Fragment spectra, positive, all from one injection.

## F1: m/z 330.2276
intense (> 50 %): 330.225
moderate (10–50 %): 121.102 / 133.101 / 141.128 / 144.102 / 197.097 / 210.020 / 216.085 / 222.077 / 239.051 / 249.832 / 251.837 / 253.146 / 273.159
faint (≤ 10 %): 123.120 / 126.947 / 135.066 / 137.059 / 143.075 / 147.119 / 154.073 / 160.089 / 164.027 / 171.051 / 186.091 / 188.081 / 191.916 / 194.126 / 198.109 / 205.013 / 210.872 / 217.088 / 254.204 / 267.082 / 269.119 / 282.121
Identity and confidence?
Best ion formula, uncertain: C17H32NO5+. Observed at 335 s. CE 15.

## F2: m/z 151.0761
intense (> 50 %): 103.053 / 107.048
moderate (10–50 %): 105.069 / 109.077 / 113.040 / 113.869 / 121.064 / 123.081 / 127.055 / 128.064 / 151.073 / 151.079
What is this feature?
[M+H]+ of C9H10O2; best candidate, uncertain: p-Coumaryl alcohol, OCC=Cc1ccc(O)cc1. Observed at 335 s. CE 15.

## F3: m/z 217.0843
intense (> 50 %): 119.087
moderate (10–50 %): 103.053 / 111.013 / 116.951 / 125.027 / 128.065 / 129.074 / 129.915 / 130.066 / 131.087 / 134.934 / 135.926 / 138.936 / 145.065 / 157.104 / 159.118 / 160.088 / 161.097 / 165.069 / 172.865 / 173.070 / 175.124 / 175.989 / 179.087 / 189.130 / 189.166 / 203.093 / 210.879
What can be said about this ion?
The ion is C11H14NaO3+. This ion alone may not settle the call. Some main peaks are unassigned, so the spectrum may be mixed. Observed at 343 s. CE 15.

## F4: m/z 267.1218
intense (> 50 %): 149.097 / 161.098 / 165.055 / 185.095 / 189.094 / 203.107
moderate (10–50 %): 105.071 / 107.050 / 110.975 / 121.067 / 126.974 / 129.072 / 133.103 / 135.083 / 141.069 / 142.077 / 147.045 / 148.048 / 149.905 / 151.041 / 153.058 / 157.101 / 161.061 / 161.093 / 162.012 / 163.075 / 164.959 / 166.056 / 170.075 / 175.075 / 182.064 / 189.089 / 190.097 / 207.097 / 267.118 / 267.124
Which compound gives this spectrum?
The ion is C14H19O5+. Observed at 355 s. CE 15.

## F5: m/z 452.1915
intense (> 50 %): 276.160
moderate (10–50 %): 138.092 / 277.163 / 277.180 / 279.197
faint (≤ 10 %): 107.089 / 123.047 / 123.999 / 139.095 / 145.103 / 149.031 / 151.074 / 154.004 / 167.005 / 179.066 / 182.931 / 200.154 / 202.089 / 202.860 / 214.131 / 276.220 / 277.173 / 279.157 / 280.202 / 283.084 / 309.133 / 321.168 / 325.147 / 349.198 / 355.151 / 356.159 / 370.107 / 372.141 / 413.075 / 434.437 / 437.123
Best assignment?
Best ion formula, uncertain: C22H30NO9+. Observed at 351 s. CE 15.
Peaks: 138.092 C8H12NO+; 276.160 C16H22NO3+; 277.180 C17H25O3+; 279.157 C16H23O4+; 279.197 C17H27O3+; 309.133 C16H21O6+; 321.168 C18H25O5+; 325.147 C13H25O9+

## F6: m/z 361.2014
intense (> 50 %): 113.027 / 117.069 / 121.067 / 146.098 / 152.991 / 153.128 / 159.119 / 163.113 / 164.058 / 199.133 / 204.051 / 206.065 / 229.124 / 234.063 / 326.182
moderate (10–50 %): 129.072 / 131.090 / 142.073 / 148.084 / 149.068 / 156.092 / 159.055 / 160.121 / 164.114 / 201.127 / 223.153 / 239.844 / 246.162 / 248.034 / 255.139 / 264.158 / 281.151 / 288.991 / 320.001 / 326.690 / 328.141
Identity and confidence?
Best ion formula, uncertain: C21H29O5+. Some main peaks are unassigned, so the spectrum may be mixed. Observed at 344 s. CE 15.

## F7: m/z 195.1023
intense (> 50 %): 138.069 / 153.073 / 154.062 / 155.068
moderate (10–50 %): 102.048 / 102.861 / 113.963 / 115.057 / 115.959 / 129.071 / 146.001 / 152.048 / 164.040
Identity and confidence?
The ion is C11H15O3+. A better scan would help confirm this. Some main peaks are unassigned, so the spectrum may be mixed. The spectrum may be mixed. Observed at 343 s. CE 15.

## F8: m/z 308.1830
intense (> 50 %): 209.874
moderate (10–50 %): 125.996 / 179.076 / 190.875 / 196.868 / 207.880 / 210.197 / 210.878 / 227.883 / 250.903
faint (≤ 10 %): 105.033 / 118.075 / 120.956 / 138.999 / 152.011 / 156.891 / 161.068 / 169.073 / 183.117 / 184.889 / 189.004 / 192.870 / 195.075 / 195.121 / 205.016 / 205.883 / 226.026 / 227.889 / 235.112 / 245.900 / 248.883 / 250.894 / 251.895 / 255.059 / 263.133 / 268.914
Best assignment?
Best ion formula, uncertain: C15H27NNaO4+. This ion alone may not settle the call. Some main peaks are unassigned, so the spectrum may be mixed. Observed at 328 s. CE 15.

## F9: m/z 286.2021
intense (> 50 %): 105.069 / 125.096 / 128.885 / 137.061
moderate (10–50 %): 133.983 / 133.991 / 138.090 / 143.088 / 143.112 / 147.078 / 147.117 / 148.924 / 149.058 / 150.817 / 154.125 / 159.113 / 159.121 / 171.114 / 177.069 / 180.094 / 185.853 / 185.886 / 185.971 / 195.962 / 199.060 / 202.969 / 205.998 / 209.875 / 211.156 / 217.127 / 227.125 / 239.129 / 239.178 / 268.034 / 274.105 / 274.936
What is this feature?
Best ion formula, uncertain: C15H28NO4+. Some main peaks are unassigned, so the spectrum may be mixed. Observed at 347 s. CE 15.

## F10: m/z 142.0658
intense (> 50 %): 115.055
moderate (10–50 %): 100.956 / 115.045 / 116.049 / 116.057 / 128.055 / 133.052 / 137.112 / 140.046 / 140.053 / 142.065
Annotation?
The ion is C10H8N+. A better scan would help confirm this. Some main peaks are unassigned, so the spectrum may be mixed. Observed at 339 s. CE 15.

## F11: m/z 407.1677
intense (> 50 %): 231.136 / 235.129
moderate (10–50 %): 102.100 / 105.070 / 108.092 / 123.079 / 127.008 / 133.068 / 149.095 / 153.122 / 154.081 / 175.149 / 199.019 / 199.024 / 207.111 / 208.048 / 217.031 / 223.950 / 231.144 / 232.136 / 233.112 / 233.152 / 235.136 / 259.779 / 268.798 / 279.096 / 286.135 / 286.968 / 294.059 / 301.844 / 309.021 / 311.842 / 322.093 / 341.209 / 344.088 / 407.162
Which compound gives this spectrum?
Best ion formula, uncertain: C19H28NaO8+. This ion alone may not settle the call. Observed at 346 s. CE 15.

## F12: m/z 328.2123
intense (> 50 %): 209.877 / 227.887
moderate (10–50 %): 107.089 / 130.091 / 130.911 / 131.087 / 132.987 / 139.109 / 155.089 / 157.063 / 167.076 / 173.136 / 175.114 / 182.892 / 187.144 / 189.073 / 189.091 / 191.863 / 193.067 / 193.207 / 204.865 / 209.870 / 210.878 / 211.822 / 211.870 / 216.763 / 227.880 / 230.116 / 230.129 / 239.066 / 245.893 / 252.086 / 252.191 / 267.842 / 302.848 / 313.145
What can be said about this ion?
Best ion formula, uncertain: C17H30NO5+. This ion alone may not settle the call. Some main peaks are unassigned, so the spectrum may be mixed. Observed at 347 s. CE 15.

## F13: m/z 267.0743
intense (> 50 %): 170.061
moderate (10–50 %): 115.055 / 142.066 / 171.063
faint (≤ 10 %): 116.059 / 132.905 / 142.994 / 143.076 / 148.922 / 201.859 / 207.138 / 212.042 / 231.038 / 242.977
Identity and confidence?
Best ion formula, uncertain: C13H12N2NaO3+. Observed at 338 s. CE 15.
Peaks: 115.055 C9H7+; 142.066 C10H8N+; 170.061 C11H8NO+
Ranked candidates for C13H12N2O3 [M+Na]+: 2-[3-(1H-indol-2-yl)prop-2-enoylamino]acetic acid, O=C(O)CNC(=O)C=Cc1cc2ccccc2[nH]1 (15%); Indolyl-3-acryloylglycine, O=C(O)CNC(=O)C=Cc1c[nH]c2ccccc12 (5%); none of these (80%)

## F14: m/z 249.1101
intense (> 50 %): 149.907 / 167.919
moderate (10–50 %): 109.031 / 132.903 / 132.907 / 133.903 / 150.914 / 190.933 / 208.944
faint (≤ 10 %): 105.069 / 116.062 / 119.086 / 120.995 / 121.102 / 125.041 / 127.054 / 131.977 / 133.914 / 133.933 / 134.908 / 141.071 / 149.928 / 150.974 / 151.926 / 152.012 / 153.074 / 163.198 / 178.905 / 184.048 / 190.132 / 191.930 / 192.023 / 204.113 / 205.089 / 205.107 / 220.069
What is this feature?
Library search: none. No confident formula. Fragments with one fitting formula: 127.054 C10H7+, 119.086 C9H11+. Observed at 327 s. CE 15.

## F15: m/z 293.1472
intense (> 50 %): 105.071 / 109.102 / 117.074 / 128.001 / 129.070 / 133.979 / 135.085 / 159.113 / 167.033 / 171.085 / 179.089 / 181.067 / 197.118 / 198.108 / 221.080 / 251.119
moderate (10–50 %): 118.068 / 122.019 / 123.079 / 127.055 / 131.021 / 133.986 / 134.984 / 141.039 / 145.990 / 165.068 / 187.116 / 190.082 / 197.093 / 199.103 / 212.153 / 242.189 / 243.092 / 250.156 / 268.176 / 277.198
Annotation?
The ion is C13H22N2NaO4+. A better scan would help confirm this. Some main peaks are unassigned, so the spectrum may be mixed. Observed at 352 s. CE 15.

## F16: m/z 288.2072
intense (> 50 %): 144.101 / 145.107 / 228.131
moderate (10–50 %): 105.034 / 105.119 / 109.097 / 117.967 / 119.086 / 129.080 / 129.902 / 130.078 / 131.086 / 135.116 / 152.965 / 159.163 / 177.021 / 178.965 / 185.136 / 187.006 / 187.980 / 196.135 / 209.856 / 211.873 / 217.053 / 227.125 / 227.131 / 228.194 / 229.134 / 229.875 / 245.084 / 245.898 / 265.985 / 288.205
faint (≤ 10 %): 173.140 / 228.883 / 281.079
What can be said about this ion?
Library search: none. No confident formula. Precursor loses C5H7NO3 to 159.163. Fragments with one fitting formula: 131.086 C10H11+, 119.086 C9H11+. Observed at 326 s. CE 15.

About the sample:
Acquired on: Waters SYNAPT G2-S
